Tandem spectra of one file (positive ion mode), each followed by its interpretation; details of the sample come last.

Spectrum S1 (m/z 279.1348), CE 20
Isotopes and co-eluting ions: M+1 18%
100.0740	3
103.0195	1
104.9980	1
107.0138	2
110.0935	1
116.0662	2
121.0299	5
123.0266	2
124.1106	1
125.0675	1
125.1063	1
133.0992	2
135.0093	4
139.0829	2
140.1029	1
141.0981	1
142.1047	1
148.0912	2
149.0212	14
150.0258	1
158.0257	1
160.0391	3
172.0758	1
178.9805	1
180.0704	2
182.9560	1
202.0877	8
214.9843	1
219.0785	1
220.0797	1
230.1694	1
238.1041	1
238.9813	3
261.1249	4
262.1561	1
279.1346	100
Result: Small ions: 125.1063 C7H13N2+, 124.1106 C8H14N+. No confident formula. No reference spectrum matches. Retention 16.8 min.

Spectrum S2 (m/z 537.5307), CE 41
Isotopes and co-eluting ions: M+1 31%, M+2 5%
113.1054	1
143.0792	2
155.0798	1
169.0969	1
196.1401	1
212.1359	1
238.1057	2
266.1026	2
281.2917	8	C18H37N2+
282.2766	100	C18H36NO+
283.2802	9
321.1464	1
Result: [M+H]+ of C34H68N2O2; a weak lead is N-[2-(hexadecanoylamino)ethyl]hexadecanamide, CCCCCCCCCCCCCCCC(=O)NCCNC(=O)CCCCCCCCCCCCCCC or something close to it. Class: Fatty Acyls. Confidence 0.66. Retention 16.8 min.
Chance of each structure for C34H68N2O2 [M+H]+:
66% N-[2-(hexadecanoylamino)ethyl]hexadecanamide, CCCCCCCCCCCCCCCC(=O)NCCNC(=O)CCCCCCCCCCCCCCC
34% none of these

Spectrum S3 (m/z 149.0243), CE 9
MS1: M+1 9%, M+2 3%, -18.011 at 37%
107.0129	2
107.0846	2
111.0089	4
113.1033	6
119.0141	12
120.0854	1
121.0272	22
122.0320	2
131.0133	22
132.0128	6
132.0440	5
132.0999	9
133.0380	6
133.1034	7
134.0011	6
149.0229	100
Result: Neutral losses: H2O to 131.0133, CH2O to 119.0141, C2H2O to 107.0129. No confident formula. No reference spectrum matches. Retention 16.9 min.

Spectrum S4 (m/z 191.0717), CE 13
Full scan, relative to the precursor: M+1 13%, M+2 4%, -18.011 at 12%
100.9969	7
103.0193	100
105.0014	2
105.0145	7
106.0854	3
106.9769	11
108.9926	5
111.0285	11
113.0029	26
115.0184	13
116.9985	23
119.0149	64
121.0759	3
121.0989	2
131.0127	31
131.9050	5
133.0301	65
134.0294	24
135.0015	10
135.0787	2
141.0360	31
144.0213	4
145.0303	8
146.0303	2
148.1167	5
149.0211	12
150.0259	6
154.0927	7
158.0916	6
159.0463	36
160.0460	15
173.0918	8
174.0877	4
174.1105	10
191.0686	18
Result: Neutral losses: CH4O to 159.0463. No confident formula. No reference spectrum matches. Retention 16.9 min.

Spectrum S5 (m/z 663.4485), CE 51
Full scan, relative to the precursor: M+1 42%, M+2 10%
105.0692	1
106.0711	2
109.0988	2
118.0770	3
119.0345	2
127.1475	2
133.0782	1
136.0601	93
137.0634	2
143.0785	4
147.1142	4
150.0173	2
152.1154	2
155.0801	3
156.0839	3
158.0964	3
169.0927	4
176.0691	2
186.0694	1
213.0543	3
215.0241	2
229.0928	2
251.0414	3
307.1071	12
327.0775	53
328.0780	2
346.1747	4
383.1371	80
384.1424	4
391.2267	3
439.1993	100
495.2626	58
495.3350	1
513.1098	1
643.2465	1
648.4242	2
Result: [M+H]+ of C42H63O4P; probably Tris(2,4-di-tert-butylphenyl)phosphate, CC(C)(C)c1ccc(OP(=O)(Oc2ccc(C(C)(C)C)cc2C(C)(C)C)Oc2ccc(C(C)(C)C)cc2C(C)(C)C)c(C(C)(C)C)c1 or a near isomer. Retention 16.9 min.

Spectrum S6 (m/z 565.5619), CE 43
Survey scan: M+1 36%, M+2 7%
100.0770	1
102.9841	1
105.0690	1
113.1046	3
115.0850	2
120.9955	1
125.1052	1
129.0996	1
130.1297	1
135.0055	1
143.0805	1
155.0796	3
169.0965	4
181.0926	1
181.9610	1
196.8727	1
202.9179	1
214.1122	2
238.1074	1
242.1242	1
266.1024	6
266.1976	1
267.1026	2
277.1327	1
280.1194	1
280.2647	2
281.2899	10
282.2763	100	C18H36NO+
283.2780	8
309.1476	1
309.3229	12	C20H41N2+
310.3071	97	C20H40NO+
311.3094	8
320.9503	1
335.1598	1
477.2399	2
Result: [M+H]+ of C36H72N2O2; probably N-[2-(hexadecanoylamino)ethyl]octadecanamide, CCCCCCCCCCCCCCCCCC(=O)NCCNC(=O)CCCCCCCCCCCCCCC or a near isomer. Confidence 0.71. Retention 16.9 min.
Chance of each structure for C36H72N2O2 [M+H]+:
71% N-[2-(hexadecanoylamino)ethyl]octadecanamide, CCCCCCCCCCCCCCCCCC(=O)NCCNC(=O)CCCCCCCCCCCCCCC
29% none of these

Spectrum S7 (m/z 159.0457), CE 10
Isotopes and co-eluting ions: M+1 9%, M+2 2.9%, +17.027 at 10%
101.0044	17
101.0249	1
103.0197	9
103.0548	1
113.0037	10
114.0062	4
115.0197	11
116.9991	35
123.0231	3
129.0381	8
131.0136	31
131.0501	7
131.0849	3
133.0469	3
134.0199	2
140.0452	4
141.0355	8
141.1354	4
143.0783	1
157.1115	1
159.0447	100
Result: Neutral losses: H2O to 141.0355, C2H4 to 131.0136, C3H6 to 116.9991, C2H6O to 113.0037. No confident formula. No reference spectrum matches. Retention 17.0 min.

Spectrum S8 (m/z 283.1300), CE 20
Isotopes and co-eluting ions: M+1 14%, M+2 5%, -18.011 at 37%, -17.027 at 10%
100.0743	41	C5H10NO+
101.0717	12
102.0536	25	C4H8NO2+
104.9978	10
113.1029	7
117.1009	33	C5H13N2O+
118.0864	7
121.0294	10	C4H9O2S+
124.0835	8
127.0844	12	C6H11N2O+
134.0248	13	C4H8NO2S+
135.0080	57
141.1017	8
143.0823	13
145.0942	39
146.0786	23	C6H12NO3+
146.1131	6
147.0436	13
152.1149	22
158.0607	7	C7H12NOS+
159.0452	20	C7H11O2S+
176.0727	46	C7H14NO2S+
197.0064	6
197.0871	5
202.0872	33	C9H16NO2S+ (CH7NO3 lost)
203.0911	12
212.0922	23	C7H18NO4S+ (C3H5NO lost)
215.1222	8
229.0972	35	C10H17N2O2S+ (3 H2O lost)
238.1052	12
247.1081	100	C10H19N2O3S+ (2 H2O lost)
248.0915	5	C10H18NO4S+ (H2O + NH3 lost)
248.1110	8
265.1141	10
266.1034	50	C10H20NO5S+ (NH3 lost)
283.1287	35	precursor
Result: C10H23N2O5S+; most likely C10H22N2O5S as [M+H]+. No structure assigned. Confidence 0.75. Retention 17.0 min.

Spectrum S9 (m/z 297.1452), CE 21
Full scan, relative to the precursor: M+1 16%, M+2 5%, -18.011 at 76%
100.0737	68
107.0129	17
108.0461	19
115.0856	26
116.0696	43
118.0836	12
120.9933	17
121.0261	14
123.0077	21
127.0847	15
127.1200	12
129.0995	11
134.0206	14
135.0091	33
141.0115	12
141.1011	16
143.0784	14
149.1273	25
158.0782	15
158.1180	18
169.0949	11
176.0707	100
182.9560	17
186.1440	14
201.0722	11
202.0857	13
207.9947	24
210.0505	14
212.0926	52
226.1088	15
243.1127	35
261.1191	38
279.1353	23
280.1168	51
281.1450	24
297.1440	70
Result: Neutral losses: NH3 to 280.1168, 3 H2O to 243.1127. Small ions: 141.1011 C7H13N2O+, 116.0696 C5H10NO2+, 115.0856 C5H11N2O+. No confident formula. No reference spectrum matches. Retention 17.0 min.

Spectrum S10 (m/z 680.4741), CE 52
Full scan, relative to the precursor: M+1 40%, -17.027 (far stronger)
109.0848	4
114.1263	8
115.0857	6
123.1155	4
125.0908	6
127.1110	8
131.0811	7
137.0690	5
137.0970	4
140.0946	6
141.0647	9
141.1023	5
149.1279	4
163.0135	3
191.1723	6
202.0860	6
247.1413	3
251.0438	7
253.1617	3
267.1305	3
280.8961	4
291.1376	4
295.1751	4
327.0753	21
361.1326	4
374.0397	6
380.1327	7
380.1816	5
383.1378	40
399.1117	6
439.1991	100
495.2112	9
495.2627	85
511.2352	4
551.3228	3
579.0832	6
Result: Composition C42H67NO4P+; not identified further. Another ion of the same compound would help confirm this. Retention 17.0 min.

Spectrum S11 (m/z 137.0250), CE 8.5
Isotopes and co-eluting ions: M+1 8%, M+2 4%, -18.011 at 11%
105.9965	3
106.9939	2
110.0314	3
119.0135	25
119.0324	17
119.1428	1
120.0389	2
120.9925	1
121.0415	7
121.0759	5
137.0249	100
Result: Neutral losses: H2O to 119.0135. No confident formula. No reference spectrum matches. Retention 17.1 min.

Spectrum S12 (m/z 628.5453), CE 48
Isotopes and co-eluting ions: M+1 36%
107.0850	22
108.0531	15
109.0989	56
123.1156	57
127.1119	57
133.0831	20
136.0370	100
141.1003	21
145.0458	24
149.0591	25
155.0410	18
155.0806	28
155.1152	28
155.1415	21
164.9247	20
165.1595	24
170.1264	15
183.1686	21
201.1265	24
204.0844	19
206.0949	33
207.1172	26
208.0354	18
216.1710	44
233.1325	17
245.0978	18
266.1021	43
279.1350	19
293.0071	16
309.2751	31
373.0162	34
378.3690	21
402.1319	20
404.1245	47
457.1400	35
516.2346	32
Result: Small ions: 155.1415 C10H19O+, 141.1003 C7H13N2O+, 123.1156 C9H15+. No confident formula. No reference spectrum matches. Retention 17.1 min.

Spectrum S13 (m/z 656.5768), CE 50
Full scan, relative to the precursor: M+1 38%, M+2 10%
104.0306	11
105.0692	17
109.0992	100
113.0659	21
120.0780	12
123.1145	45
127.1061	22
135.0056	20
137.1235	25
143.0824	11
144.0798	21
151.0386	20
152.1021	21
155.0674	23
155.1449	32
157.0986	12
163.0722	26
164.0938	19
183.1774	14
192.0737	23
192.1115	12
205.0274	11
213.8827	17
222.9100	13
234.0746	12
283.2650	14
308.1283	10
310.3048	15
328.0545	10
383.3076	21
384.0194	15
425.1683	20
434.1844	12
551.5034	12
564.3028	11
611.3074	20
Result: Best ion formula, uncertain: C39H78NO6+. A better scan would help confirm this. Much of the strong signal is not assigned to this ion. Retention 17.2 min.

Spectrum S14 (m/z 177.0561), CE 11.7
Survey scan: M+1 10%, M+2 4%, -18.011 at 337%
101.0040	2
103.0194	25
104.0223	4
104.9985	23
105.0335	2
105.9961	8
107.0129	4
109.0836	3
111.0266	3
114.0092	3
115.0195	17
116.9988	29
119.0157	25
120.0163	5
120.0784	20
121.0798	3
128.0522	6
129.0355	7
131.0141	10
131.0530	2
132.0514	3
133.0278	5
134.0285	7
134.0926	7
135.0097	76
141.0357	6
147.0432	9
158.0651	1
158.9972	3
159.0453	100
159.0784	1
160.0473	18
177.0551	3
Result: Probably not a sample metabolite as such: aluminium adduct ion, AlC5H12NO4+. Confidence 0.73. Retention 17.2 min.

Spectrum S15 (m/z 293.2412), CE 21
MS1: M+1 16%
100.0752	1
102.0904	8	C5H12NO+
110.0935	1
111.0911	6	C6H11N2+
112.1067	1
113.0683	5
116.1041	1
120.0778	1
122.9534	1
123.0524	2
123.0618	1
127.1201	2
129.0996	1
137.1059	1
142.1197	14
149.0209	2
152.0246	1
157.0960	4	C7H13N2O2+
160.1312	100	C8H18NO2+
161.1346	4
188.0696	1
196.9633	2
215.0509	1
223.9768	2
230.1170	1
231.1114	2
235.0569	1
246.1790	1
259.1086	3
267.1313	4
275.1378	1
276.1369	1
293.2394	2	precursor
Result: Tentatively Edetol, CC(O)CN(CCN(CC(C)O)CC(C)O)CC(C)O (C14H32N2O4, [M+H]+). The call may need more than this one scan. Confidence 0.61. Retention 17.2 min.
Chance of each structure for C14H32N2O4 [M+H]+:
61% Edetol, CC(O)CN(CCN(CC(C)O)CC(C)O)CC(C)O
39% none of these

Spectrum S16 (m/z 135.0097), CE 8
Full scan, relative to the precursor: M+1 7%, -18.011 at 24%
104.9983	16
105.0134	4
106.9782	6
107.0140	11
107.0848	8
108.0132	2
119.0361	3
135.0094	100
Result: Neutral losses: CO to 107.0140, C2H4 to 106.9782, CH2O to 104.9983. No confident formula. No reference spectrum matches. Retention 17.3 min.

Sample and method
Organism or sample type: Homo sapiens
Instrument: Agilent 6550 QTOF
Method: HILIC positive mode
Clinical group: unexplained infertility
Material: follicular fluid
This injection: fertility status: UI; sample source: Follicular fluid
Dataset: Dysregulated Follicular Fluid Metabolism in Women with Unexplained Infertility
